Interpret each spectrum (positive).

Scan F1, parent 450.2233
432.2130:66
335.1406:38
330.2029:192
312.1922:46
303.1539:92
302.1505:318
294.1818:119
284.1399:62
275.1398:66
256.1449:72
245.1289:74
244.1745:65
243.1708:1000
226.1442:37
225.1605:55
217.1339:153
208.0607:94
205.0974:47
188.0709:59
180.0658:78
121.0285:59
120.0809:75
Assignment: Ion formula probably C22H32N3O7+. Confidence 0.59. Observed at 214 s.
Peak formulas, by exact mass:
  120.0809 = C8H10N+
  121.0285 = C7H5O2+
  180.0658 = C9H10NO3+
  188.0709 = C11H10NO2+
  205.0974 = C11H13N2O2+
  208.0607 = C10H10NO4+
  217.1339 = C13H17N2O+
  225.1605 = C12H21N2O2+
  243.1708 = C12H23N2O3+
  245.1289 = C14H17N2O2+
  256.1449 = C15H18N3O+
  275.1398 = C15H19N2O3+
  284.1399 = C16H18N3O2+
  294.1818 = C15H24N3O3+
  302.1505 = C16H20N3O3+
  312.1922 = C15H26N3O4+
  330.2029 = C15H28N3O5+
  432.2130 = C22H30N3O6+ loss of H2O
Possible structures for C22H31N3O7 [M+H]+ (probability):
  COc1ccc(NC(=O)NC2CCC(CC(=O)NC3CCC3)OC2COC(C)=O)cc1O (in silico) (11%)
  not listed (89%)

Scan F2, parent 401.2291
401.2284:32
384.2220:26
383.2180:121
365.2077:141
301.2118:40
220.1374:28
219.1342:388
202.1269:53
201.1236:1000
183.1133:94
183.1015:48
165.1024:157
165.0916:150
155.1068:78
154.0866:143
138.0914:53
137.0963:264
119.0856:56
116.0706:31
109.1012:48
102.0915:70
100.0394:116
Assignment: Losses from the precursor: H2O to 383.2180, 2 H2O to 365.2077. Tentative formulas, best first: C19H33N2O7+ 0.62; C20H29N6O3+ 0.09. Top candidate: [M+H]+ of C19H32N2O7. If C19H33N2O7+: main product ions: 383.2180 C19H31N2O6+, 365.2077 C19H29N2O5+, 301.2118 C15H29N2O4+, 219.1342 C9H19N2O4+, 201.1236 C9H17N2O3+, 183.1133 C9H15N2O2+, 183.1015 C10H15O3+, 165.1024 C9H13N2O+, 165.0916 C10H13O2+, 155.1068 C9H15O2+, 154.0866 C8H12NO2+, 138.0914 C8H12NO+, 137.0963 C9H13O+, 119.0856 C9H11+, 109.1012 C8H13+, 102.0915 C5H12NO+, 100.0394 C4H6NO2+. Observed at 222 s.

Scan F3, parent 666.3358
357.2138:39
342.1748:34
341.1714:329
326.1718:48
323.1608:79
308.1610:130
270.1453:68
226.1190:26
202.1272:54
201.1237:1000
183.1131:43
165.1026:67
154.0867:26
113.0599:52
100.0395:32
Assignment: By mass alone: 165.1026 C9H13N2O+, 113.0599 C6H9O2+. Observed at 208 s.

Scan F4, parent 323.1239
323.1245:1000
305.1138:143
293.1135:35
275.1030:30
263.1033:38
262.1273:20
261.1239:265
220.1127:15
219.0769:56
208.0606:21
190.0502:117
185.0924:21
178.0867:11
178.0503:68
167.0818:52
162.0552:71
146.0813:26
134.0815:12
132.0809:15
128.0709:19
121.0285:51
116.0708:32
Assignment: Ion C15H19N2O6+, likely [M+H]+ of C15H18N2O6; structure open. Confidence 0.83. Observed at 209 s.
Peak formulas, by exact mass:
  116.0708 = C5H10NO2+
  121.0285 = C7H5O2+
  128.0709 = C6H10NO2+
  132.0809 = C9H10N+
  134.0815 = C5H12NO3+
  146.0813 = C6H12NO3+
  162.0552 = C9H8NO2+
  167.0818 = C8H11N2O2+
  178.0503 = C9H8NO3+
  178.0867 = C10H12NO2+
  185.0924 = C8H13N2O3+
  190.0502 = C10H8NO3+
  208.0606 = C10H10NO4+
  219.0769 = C11H11N2O3+
  261.1239 = C14H17N2O3+ loss of CH2O3
  263.1033 = C13H15N2O4+ loss of C2H4O2
  275.1030 = C14H15N2O4+ loss of CH4O2
  293.1135 = C14H17N2O5+ loss of CH2O
  305.1138 = C15H17N2O5+ loss of H2O
  323.1245 = C15H19N2O6+ (precursor)
Possible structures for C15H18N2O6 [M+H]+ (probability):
  O=C(O)CC(O)CCNC(=O)C1COC(c2ccccc2O)=N1 (in silico) (19%)
  not listed (81%)

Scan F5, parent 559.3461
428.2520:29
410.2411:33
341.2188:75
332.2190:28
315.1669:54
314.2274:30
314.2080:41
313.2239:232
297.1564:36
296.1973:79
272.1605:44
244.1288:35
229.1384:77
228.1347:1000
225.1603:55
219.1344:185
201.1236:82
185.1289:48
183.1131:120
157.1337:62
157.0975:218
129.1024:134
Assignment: Ion formula probably C25H47N6O8+. Confidence 0.78. Observed at 214 s.
Peak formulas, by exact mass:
  129.1024 = C6H13N2O+
  157.0975 = C7H13N2O2+
  157.1337 = C8H17N2O+
  183.1131 = C9H15N2O2+
  185.1289 = C9H17N2O2+
  201.1236 = C9H17N2O3+
  225.1603 = C12H21N2O2+
  228.1347 = C10H18N3O3+
  272.1605 = C12H22N3O4+
  296.1973 = C15H26N3O3+
  313.2239 = C15H29N4O3+
  314.2080 = C15H28N3O4+
  315.1669 = C13H23N4O5+

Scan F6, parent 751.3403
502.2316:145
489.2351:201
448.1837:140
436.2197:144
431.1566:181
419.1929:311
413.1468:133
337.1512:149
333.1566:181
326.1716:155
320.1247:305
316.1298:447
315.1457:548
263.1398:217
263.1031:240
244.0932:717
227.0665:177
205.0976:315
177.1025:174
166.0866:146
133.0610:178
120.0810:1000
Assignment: Ion C36H47N8O10+, likely [M+H]+ of C36H46N8O10; structure open. Confidence 0.73. Observed at 210 s.
Peak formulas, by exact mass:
  120.0810 = C8H10N+
  133.0610 = C4H9N2O3+
  166.0866 = C9H12NO2+
  177.1025 = C10H13N2O+
  205.0976 = C11H13N2O2+
  263.1398 = C14H19N2O3+
  315.1457 = C16H19N4O3+
  448.1837 = C20H26N5O7+

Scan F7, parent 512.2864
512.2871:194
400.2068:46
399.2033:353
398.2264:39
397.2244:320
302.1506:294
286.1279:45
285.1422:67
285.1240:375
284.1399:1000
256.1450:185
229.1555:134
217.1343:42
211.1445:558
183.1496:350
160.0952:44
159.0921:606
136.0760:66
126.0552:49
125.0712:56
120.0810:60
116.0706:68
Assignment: Ion formula probably C27H38N5O5+. Another ion of the same compound would help confirm this. Confidence 0.53. Observed at 209 s.
Peak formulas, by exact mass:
  116.0706 = C5H10NO2+
  120.0810 = C8H10N+
  125.0712 = C6H9N2O+
  126.0552 = C6H8NO2+
  136.0760 = C8H10NO+
  159.0921 = C10H11N2+
  183.1496 = C10H19N2O+
  211.1445 = C11H19N2O2+
  217.1343 = C13H17N2O+
  229.1555 = C11H21N2O3+
  256.1450 = C15H18N3O+
  284.1399 = C16H18N3O2+
  285.1240 = C16H17N2O3+
  302.1506 = C16H20N3O3+
  397.2244 = C22H29N4O3+
  399.2033 = C21H27N4O4+
  512.2871 = C27H38N5O5+ (precursor)

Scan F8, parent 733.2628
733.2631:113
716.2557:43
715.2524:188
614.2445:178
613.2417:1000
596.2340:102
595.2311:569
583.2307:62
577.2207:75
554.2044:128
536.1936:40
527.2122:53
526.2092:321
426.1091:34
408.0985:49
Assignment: Losses from the precursor: H2O to 715.2524. Tentative formulas, best first: C35H42FN2O14+ 0.85. Top candidate: [M+H]+ of C35H41FN2O14. Observed at 210 s.

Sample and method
Organism: Streptomyces sp.
Acquired on: Q Exactive
Time: 14 days
Method: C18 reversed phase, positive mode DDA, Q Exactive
Material: culture extract
Medium: ISP-2 agar
Extract: methanol
Study: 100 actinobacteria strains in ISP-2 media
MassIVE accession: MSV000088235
